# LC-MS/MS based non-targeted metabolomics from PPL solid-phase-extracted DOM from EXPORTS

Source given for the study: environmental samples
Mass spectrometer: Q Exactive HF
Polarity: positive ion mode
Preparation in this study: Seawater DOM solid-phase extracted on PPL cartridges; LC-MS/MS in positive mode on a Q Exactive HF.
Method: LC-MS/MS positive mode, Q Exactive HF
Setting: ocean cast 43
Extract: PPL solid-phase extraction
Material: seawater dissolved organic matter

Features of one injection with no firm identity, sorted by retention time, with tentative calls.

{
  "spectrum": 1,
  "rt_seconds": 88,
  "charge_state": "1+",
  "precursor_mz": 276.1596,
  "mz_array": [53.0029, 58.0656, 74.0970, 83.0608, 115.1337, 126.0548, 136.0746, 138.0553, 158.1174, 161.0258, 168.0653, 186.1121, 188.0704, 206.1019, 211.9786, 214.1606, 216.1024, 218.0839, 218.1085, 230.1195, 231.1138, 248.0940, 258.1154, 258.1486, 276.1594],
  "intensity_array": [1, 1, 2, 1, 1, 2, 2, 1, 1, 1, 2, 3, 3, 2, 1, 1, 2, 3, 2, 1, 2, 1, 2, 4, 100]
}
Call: Tentative composition C16H22NO3+.

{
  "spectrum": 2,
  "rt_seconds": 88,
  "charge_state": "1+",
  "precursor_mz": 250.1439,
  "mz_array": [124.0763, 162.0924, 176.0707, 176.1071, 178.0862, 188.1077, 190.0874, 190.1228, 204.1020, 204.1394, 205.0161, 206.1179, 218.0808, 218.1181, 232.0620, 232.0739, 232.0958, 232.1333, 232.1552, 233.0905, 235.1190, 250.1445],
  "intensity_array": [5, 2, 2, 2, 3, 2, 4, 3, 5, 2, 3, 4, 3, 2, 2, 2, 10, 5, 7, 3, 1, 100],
  "assignment": ["C7H10NO+", "C10H12NO+ loss of C4H8O2", "C10H10NO2+ loss of C4H10O", "C11H14NO+ loss of C3H6O2", "C10H12NO2+ loss of C4H8O", "C12H14NO+ loss of C2H6O2", "C11H12NO2+ loss of C3H8O", "C12H16NO+ loss of C2H4O2", "C12H14NO2+ loss of C2H6O", "C13H18NO+ loss of CH2O2", "", "C12H16NO2+ loss of C2H4O", "", "C13H16NO2+ loss of CH4O", "", "", "", "C14H18NO2+ loss of H2O", "", "", "", "C14H20NO3+ precursor"]
}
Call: Tentative composition C14H20NO3+. (p = 0.73)

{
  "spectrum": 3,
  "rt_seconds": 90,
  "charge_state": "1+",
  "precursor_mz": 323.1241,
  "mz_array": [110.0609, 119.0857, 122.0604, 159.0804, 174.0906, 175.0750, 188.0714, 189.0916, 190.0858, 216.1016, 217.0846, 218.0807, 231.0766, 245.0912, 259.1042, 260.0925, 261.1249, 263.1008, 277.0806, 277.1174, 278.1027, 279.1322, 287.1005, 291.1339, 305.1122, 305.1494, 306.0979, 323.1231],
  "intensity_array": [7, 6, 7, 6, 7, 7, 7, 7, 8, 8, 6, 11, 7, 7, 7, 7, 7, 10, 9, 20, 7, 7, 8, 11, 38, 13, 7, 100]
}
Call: Tentative composition C15H19N2O6+. This scan alone may not settle the call.
